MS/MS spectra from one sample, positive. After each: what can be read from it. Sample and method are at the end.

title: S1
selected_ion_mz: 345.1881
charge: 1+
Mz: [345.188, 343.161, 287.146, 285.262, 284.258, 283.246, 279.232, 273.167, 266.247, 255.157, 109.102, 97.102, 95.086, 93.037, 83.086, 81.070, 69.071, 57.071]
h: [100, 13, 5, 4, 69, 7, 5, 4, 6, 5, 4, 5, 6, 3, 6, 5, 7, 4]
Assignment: Small ions: 109.102 C8H13+, 97.102 C7H13+, 95.086 C7H11+, 83.086 C6H11+, 81.070 C6H9+, 69.071 C5H9+, 57.071 C4H9+. No confident formula. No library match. RT 38.4 min.

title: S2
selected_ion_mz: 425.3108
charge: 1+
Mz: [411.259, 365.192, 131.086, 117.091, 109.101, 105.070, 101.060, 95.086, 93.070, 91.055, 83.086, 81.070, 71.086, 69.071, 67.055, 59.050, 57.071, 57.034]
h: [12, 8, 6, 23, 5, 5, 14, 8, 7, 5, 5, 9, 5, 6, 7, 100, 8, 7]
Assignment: [M+H]+ of C21H44O8; probably PPG (7), CC(O)COC(C)COC(C)COC(C)COC(C)COC(C)COC(C)CO or a near isomer. Class: Organooxygen compounds. RT 38.5 min.
Peaks:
- 131.086 C10H11+
- 117.091 C6H13O2+
- 109.101 C8H13+
- 105.070 C8H9+
- 101.060 C5H9O2+
- 95.086 C7H11+
- 93.070 C7H9+
- 91.055 C7H7+
- 83.086 C6H11+
- 81.070 C6H9+
- 71.086 C5H11+
- 69.071 C5H9+
- 67.055 C5H7+
- 59.050 C3H7O+
- 57.071 C4H9+
- 57.034 C3H5O+
Possible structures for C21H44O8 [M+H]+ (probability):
- PPG (7), CC(O)COC(C)COC(C)COC(C)COC(C)COC(C)COC(C)CO (0.32)
- CC(O)COCC(C)OCC(C)OCC(C)OCC(C)OCC(C)OCC(C)O (0.06)
- other (0.62)

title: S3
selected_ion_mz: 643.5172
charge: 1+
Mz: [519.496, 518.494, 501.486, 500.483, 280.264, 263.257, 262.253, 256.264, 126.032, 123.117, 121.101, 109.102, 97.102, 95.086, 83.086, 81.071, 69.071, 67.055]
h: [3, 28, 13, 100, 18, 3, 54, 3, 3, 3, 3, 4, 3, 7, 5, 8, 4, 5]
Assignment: [M+H]+ of C36H71N2O5P; a weak lead is CCCCCCCCCC=CCCC=CC(O)C(COP(=O)(O)CCN)NC(=O)CCCCCCCCCCCCCCC or something close to it. Class: Sphingolipids. RT 38.4 min.
Peaks:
- 518.494 C34H64NO2+ loss of C2H8NO3P
- 500.483 C34H62NO+ loss of C2H10NO4P
- 280.264 C18H34NO+
- 109.102 C8H13+
- 95.086 C7H11+
- 83.086 C6H11+
- 81.071 C6H9+
- 69.071 C5H9+
- 67.055 C5H7+
Possible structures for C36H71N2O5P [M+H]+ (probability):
- CCCCCCCCCC=CCCC=CC(O)C(COP(=O)(O)CCN)NC(=O)CCCCCCCCCCCCCCC (0.38)
- other (0.62)

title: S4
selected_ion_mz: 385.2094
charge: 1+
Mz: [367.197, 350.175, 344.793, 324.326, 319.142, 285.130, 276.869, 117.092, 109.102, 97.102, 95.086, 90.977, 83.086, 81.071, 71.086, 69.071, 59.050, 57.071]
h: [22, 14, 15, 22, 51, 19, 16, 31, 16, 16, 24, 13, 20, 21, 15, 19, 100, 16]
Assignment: Small ions: 117.092 C6H13O2+, 109.102 C8H13+, 97.102 C7H13+, 95.086 C7H11+, 83.086 C6H11+, 81.071 C6H9+, 71.086 C5H11+, 69.071 C5H9+. No confident formula. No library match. RT 38.7 min.

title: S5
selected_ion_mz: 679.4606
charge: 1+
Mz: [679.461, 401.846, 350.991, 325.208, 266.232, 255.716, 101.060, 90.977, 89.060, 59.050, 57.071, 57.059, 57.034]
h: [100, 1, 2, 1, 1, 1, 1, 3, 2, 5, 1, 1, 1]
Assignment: The ion is C33H68NaO12+. This ion alone may not settle the call. RT 38.7 min.

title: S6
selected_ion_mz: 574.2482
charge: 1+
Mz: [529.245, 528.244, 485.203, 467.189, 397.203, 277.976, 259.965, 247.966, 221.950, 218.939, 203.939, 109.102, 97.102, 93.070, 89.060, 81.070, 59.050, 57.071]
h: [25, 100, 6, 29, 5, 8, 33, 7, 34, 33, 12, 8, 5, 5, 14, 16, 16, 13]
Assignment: Losses from the precursor: CH2O2 to 528.244. Small ions: 109.102 C8H13+, 89.060 C4H9O2+, 81.070 C6H9+, 59.050 C3H7O+, 57.071 C4H9+. Formula candidates: C24H41NNaO13+ 0.10. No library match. RT 38.5 min.

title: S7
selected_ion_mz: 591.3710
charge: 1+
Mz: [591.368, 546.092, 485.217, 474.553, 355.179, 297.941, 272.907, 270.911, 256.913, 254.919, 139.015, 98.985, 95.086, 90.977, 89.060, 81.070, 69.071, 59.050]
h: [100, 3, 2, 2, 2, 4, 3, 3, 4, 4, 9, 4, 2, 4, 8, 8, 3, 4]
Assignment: Small ions: 95.086 C7H11+, 89.060 C4H9O2+, 81.070 C6H9+, 69.071 C5H9+, 59.050 C3H7O+. No confident formula. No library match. RT 38.5 min.

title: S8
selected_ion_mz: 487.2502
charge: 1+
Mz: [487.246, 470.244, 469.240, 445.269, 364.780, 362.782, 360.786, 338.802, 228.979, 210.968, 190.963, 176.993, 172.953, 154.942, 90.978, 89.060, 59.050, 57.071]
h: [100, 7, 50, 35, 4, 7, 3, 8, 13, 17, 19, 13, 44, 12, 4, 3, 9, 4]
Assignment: Losses from the precursor: H2O to 469.240. Small ions: 89.060 C4H9O2+, 59.050 C3H7O+, 57.071 C4H9+. No confident formula. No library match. RT 38.4 min.

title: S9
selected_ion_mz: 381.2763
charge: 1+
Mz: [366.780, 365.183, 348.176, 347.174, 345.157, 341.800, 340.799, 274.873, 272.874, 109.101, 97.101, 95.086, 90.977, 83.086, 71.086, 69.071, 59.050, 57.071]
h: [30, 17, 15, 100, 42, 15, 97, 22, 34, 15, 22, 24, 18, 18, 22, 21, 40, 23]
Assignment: Small ions: 109.101 C8H13+, 97.101 C7H13+, 95.086 C7H11+, 83.086 C6H11+, 71.086 C5H11+, 69.071 C5H9+, 57.071 C4H9+. No confident formula. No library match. RT 38.6 min.

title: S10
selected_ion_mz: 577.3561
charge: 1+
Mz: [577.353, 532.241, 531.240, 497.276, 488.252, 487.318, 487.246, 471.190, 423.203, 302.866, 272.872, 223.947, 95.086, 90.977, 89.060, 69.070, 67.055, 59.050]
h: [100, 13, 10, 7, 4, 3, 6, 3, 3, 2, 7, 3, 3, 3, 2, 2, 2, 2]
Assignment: Small ions: 95.086 C7H11+, 89.060 C4H9O2+, 69.070 C5H9+, 67.055 C5H7+, 59.050 C3H7O+. No confident formula. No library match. RT 38.7 min.

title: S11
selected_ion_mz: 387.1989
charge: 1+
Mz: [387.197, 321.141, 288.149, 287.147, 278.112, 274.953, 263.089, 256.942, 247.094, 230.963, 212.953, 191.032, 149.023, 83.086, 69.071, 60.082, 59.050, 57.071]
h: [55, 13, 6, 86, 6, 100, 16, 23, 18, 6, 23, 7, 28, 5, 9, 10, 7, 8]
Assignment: Small ions: 83.086 C6H11+, 69.071 C5H9+, 60.082 C3H10N+, 59.050 C3H7O+, 57.071 C4H9+. No confident formula. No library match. RT 38.4 min.

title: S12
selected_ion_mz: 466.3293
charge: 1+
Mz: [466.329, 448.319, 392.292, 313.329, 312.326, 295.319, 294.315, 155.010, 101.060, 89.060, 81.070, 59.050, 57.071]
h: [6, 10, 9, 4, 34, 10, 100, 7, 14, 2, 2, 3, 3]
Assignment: Likely formula C23H48NO6P ([M+H]+, ion C23H49NO6P+). Class: Glycerophospholipids. RT 38.3 min.
Peaks:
- 466.329 C23H49NO6P+ precursor
- 448.319 C23H47NO5P+ loss of H2O
- 392.292 C20H43NO4P+ loss of C3H6O2
- 312.326 C20H42NO+ loss of C3H7O5P
- 294.315 C20H40N+ loss of C3H9O6P
- 155.010 C3H8O5P+
- 101.060 C5H9O2+

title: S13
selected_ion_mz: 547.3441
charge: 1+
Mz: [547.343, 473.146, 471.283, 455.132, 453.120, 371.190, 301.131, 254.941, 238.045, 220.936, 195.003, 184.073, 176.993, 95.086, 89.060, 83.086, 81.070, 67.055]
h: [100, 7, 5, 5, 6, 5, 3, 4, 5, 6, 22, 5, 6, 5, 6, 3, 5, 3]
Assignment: Small ions: 95.086 C7H11+, 89.060 C4H9O2+, 83.086 C6H11+, 81.070 C6H9+, 67.055 C5H7+. No confident formula. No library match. RT 38.6 min.

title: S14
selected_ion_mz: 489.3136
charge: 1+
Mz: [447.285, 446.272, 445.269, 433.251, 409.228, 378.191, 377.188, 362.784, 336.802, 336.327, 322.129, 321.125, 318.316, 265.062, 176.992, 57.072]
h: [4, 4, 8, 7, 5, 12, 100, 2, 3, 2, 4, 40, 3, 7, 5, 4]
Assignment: The ion is C23H48NNaO6P+. What was isolated is the M+1 isotope of that ion. RT 38.4 min.

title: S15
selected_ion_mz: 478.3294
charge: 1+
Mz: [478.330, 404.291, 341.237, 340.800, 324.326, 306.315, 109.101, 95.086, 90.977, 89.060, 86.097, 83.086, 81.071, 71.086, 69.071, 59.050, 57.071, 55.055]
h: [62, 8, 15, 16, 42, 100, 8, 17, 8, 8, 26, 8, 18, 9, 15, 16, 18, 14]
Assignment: A weak lead: LPE O-19:2, C24H48NO6P, [M+H]+. RT 38.4 min.
Peaks:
- 478.330 C24H49NO6P+ precursor
- 324.326 C21H42NO+ loss of C3H7O5P
- 306.315 C21H40N+ loss of C3H9O6P
- 109.101 C8H13+
- 95.086 C7H11+
- 86.097 C5H12N+
- 83.086 C6H11+
- 81.071 C6H9+
- 71.086 C5H11+
- 69.071 C5H9+
- 59.050 C3H7O+
- 57.071 C4H9+
- 55.055 C4H7+

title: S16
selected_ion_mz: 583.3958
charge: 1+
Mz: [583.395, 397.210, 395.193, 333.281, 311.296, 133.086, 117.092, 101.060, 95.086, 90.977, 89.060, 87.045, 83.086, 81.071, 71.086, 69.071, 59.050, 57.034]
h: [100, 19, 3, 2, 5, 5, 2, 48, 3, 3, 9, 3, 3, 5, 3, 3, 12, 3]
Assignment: Formula candidates: C31H55N2O8+ 0.53. Assuming C31H55N2O8+: fragment formulas: 311.296 C20H39O2+, 117.092 C6H13O2+, 101.060 C5H9O2+, 95.086 C7H11+, 87.045 C4H7O2+, 83.086 C6H11+, 81.071 C6H9+, 71.086 C5H11+, 69.071 C5H9+, 59.050 C3H7O+, 57.034 C3H5O+. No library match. RT 38.7 min.

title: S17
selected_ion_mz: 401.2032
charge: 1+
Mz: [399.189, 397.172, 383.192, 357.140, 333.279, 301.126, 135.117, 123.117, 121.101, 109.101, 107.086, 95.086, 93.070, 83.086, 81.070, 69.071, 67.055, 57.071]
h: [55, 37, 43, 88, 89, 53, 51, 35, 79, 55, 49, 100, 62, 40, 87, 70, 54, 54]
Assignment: Small ions: 135.117 C10H15+, 123.117 C9H15+, 121.101 C9H13+, 109.101 C8H13+, 107.086 C8H11+, 95.086 C7H11+, 93.070 C7H9+, 83.086 C6H11+, 81.070 C6H9+, 69.071 C5H9+, 67.055 C5H7+. No confident formula. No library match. RT 38.5 min.

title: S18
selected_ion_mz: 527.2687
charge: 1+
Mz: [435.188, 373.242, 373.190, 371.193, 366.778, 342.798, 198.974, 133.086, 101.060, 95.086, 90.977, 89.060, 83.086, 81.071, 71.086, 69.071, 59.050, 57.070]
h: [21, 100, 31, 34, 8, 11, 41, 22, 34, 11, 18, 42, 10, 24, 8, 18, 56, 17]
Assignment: Small ions: 133.086 C6H13O3+, 101.060 C5H9O2+, 95.086 C7H11+, 89.060 C4H9O2+, 83.086 C6H11+, 81.071 C6H9+, 71.086 C5H11+, 69.071 C5H9+, 59.050 C3H7O+, 57.070 C4H9+. No confident formula. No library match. RT 38.4 min.

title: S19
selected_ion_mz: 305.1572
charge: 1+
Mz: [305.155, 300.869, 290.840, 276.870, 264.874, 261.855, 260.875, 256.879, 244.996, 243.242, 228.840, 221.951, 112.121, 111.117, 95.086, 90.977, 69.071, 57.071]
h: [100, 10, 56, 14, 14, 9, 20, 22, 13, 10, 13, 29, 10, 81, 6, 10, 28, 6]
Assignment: Small ions: 111.117 C8H15+, 95.086 C7H11+, 69.071 C5H9+. No confident formula. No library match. RT 38.4 min.

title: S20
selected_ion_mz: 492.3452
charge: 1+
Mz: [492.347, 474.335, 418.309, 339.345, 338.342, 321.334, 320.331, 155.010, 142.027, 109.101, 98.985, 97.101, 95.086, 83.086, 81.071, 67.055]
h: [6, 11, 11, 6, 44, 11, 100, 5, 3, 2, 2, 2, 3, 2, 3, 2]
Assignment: Likely the lipid LPE O-20:2 (C25H50NO6P, [M+H]+). RT 38.4 min.
Peaks:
- 492.347 C25H51NO6P+ precursor
- 474.335 C25H49NO5P+ loss of H2O
- 418.309 C22H45NO4P+ loss of C3H6O2
- 338.342 C22H44NO+ loss of C3H7O5P
- 320.331 C22H42N+ loss of C3H9O6P
- 155.010 C3H8O5P+

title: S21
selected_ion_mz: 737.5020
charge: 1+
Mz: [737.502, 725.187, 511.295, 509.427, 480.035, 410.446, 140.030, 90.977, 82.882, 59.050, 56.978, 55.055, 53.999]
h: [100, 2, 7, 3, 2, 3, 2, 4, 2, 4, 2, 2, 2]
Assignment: Small ions: 59.050 C3H7O+, 55.055 C4H7+. No confident formula. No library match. RT 38.3 min.

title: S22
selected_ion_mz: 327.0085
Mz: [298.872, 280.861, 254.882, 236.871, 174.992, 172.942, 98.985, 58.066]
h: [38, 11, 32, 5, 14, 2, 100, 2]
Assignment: Tentative composition C9H19Cl3O4P+. RT 38.7 min.

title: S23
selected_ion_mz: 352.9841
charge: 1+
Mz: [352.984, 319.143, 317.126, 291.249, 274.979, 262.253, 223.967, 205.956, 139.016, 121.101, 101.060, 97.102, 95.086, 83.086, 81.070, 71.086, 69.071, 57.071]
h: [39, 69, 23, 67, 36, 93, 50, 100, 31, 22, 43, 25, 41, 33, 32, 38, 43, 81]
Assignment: Small ions: 121.101 C9H13+, 101.060 C5H9O2+, 97.102 C7H13+, 95.086 C7H11+, 83.086 C6H11+, 81.070 C6H9+, 71.086 C5H11+, 69.071 C5H9+. No confident formula. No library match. RT 38.4 min.

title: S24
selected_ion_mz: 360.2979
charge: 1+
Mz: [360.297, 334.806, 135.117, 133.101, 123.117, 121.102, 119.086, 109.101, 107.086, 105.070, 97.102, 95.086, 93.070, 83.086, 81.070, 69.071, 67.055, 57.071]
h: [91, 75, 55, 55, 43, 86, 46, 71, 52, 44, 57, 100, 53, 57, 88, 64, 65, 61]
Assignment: Small ions: 135.117 C10H15+, 133.101 C10H13+, 123.117 C9H15+, 121.102 C9H13+, 119.086 C9H11+, 109.101 C8H13+, 107.086 C8H11+, 105.070 C8H9+, 97.102 C7H13+, 95.086 C7H11+, 93.070 C7H9+, 83.086 C6H11+, 81.070 C6H9+, 69.071 C5H9+, 67.055 C5H7+. No confident formula. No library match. RT 38.5 min.

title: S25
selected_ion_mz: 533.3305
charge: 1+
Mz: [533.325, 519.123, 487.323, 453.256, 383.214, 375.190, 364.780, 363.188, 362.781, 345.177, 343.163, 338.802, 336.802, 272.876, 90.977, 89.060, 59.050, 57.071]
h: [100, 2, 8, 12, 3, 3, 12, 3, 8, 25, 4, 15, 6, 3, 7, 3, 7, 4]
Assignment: Small ions: 89.060 C4H9O2+, 59.050 C3H7O+, 57.071 C4H9+. No confident formula. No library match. RT 38.7 min.

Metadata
Sample origin: Bathymodiolus puteoserpentis
Mass spectrometer: Q Exactive
Preparation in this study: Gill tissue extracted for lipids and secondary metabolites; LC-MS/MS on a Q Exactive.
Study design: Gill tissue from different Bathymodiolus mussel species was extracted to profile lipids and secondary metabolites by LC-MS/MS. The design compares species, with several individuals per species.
Material: gill tissue
Title: Bathymodiolus comp
